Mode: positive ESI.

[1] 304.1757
84.0807 100 C5H10N+
86.0961 68 C5H12N+
110.0715 72 C5H8N3+
120.0837 32
122.0700 28
129.1015 71
185.1630 37
213.1617 27
245.1273 21
304.1762 87 C15H22N5O2+ (precursor)
Call: Tentatively N=C(N)NCCCC1NC(=O)C(Cc2ccccc2)NC1=O or a related isomer (C15H21N5O2, [M+H]+). A better scan would help confirm this. Confidence 0.61. Elutes at 76 s.
Ranked candidates for C15H21N5O2 [M+H]+: N=C(N)NCCCC1NC(=O)C(Cc2ccccc2)NC1=O, p=61%; none of these, p=39%

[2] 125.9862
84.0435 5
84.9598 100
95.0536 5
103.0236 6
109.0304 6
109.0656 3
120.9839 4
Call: Probably not a sample metabolite as such: calcium adduct ion, CaC3H4NO2+. Confidence 0.65. Elutes at 81 s.

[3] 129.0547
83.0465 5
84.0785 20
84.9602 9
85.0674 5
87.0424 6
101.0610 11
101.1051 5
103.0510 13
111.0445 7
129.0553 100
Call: Best ion formula, uncertain: C6H9O3+. Elutes at 79 s.

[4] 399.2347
86.0961 26 C5H12N+
110.0727 21
118.0655 13 C8H8N+
146.0614 54
158.0928 21 C6H12N3O2+
159.0927 19 C10H11N2+
188.0714 83 C11H10NO2+
197.1279 22 C10H17N2O2+
205.0966 42 C11H13N2O2+
399.2373 100 C17H31N6O5+ (precursor)
Call: Tentatively Pyroglutamylisoleucylarginine, CCC(C)C(NC(=O)C1CCC(=O)N1)C(=O)NC(CCCN=C(N)N)C(=O)O or a related isomer (C17H30N6O5, [M+H]+). Confidence 0.65. Elutes at 77 s.

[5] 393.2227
84.0792 14
142.0658 16 C10H8N+
146.0591 36
159.0910 17 C10H11N2+
188.0704 100 C11H10NO2+
205.0989 50
309.1814 33 C16H25N2O4+ (loss of CH8O4)
357.2049 45 C17H29N2O6+ (loss of 2 H2O)
375.2116 22 C17H31N2O7+ (loss of H2O)
391.2119 13
Call: Best ion formula, uncertain: C17H33N2O8+. A better scan would help confirm this. Confidence 0.73. Elutes at 81 s.

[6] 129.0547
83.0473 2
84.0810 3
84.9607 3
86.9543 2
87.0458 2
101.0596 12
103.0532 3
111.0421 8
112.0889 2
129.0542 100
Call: Losses from the precursor: CO to 101.0596. Formula: undetermined. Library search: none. Elutes at 77 s.

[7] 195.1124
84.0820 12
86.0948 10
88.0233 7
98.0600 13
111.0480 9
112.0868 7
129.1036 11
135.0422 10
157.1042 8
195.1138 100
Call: Best ion formula, uncertain: C10H15N2O2+. A better scan would help confirm this. Elutes at 83 s.

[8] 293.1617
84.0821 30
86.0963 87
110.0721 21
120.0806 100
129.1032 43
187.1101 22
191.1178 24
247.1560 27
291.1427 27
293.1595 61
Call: Losses from the precursor: CH2O2 to 247.1560. Fragments with one fitting formula: 129.1032 C6H13N2O+, 120.0806 C8H10N+, 86.0963 C5H12N+. Commonly read as 120.0806 (phenylalanine immonium), 86.0963 (leucine or isoleucine immonium), though other structures fit. Candidate ion formulas, none certain: C14H21N4O3+, score 0.27. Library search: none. Elutes at 80 s.

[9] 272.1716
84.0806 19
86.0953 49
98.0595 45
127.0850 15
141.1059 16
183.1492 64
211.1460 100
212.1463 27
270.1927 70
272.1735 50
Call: Fragments with one fitting formula: 84.0806 C5H10N+. Commonly read as 84.0806 (lysine or pipecolate immonium), though other structures fit. Formula: undetermined. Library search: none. Elutes at 81 s.

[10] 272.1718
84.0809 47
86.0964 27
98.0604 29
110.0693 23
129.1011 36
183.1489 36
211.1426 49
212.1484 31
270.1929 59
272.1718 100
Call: Best ion formula, uncertain: C11H22N5O3+. A better scan would help confirm this. Elutes at 79 s.

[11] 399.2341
86.0993 6
110.0719 8 C5H8N3+
118.0651 8 C8H8N+
146.0599 23 C9H8NO+
159.0922 6 C10H11N2+
175.1206 7
188.0716 49 C11H10NO2+
189.0731 7
205.0975 27 C11H13N2O2+
399.2357 100 C17H31N6O5+ (precursor)
Call: Tentatively Pyroglutamylisoleucylarginine, CCC(C)C(NC(=O)C1CCC(=O)N1)C(=O)NC(CCCN=C(N)N)C(=O)O or a related isomer (C17H30N6O5, [M+H]+). Confidence 0.64. Elutes at 79 s.

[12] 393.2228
118.0642 13
144.0836 16
146.0591 46
147.0614 14
164.1082 15 C10H14NO+
188.0701 100 C11H10NO2+
205.0985 66 C11H13N2O2+
309.1786 48
357.2018 35 C17H29N2O6+ (loss of 2 H2O)
375.2143 19 C17H31N2O7+ (loss of H2O)
Call: Best ion formula, uncertain: C17H33N2O8+. A better scan would help confirm this. Confidence 0.75. Elutes at 81 s.

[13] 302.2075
84.0814 35 C5H10N+
86.0961 100 C5H12N+
110.0725 16
129.1043 22
185.1646 56 C10H21N2O+
189.1256 16 C11H15N3+•
199.1774 25
213.1627 24
217.1341 12 C13H17N2O+ (loss of CH11NO3)
245.1298 18
Call: C14H28N3O4+; most likely C14H27N3O4 as [M+H]+. No structure assigned. A better scan would help confirm this. Confidence 0.72. Elutes at 81 s.
Ranked candidates for C14H27N3O4 [M+H]+: Leu-Ile-Gly, CCC(C)C(NC(=O)C(N)CC(C)C)C(=O)NCC(=O)O, p=11%; Leu-Val-Ala, CC(C)CC(N)C(=O)NC(C(=O)NC(C)C(=O)O)C(C)C, p=6%; Ile-Gly-Ile, CCC(C)C(N)C(=O)NCC(=O)NC(C(=O)O)C(C)CC, p=5%; Ile-Ile-Gly, CCC(C)C(N)C(=O)NC(C(=O)NCC(=O)O)C(C)CC, p=4%; none of these, p=74%

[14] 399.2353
86.0964 22 C5H12N+
110.0699 10
118.0638 11
144.0804 14 C10H10N+
146.0604 24 C9H8NO+
158.0923 10 C6H12N3O2+
188.0709 72 C11H10NO2+
197.1300 15 C10H17N2O2+
205.0974 21 C11H13N2O2+
399.2369 100 C17H31N6O5+ (precursor)
Call: Tentatively Pyroglutamylisoleucylarginine, CCC(C)C(NC(=O)C1CCC(=O)N1)C(=O)NC(CCCN=C(N)N)C(=O)O or a related isomer (C17H30N6O5, [M+H]+). Confidence 0.65. Elutes at 80 s.

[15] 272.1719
84.0817 31 C5H10N+
86.0957 89 C5H12N+
110.0701 29
112.0867 34 C5H10N3+
129.1019 43 C6H13N2O+
183.1499 64 C10H19N2O+ (loss of CH3N3O2)
211.1447 100
212.1505 43
270.1936 99
272.1728 99 C11H22N5O3+ (precursor)
Call: C11H22N5O3+; most likely C11H21N5O3 as [M+H]+. No structure assigned. A better scan would help confirm this. Confidence 0.74. Elutes at 80 s.

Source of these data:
Organism or sample type: Eggerthella lenta
Mass spectrometer: maXis
Preparation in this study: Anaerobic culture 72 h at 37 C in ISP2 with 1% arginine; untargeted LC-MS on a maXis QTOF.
Strain: 1160AFAAUCSF
Medium: ISP2 with 1% arginine
Setting: anaerobic, 37 C
Time: 72 h
Method: maXis
Project: UCSF E lenta cultures of 30 isolates
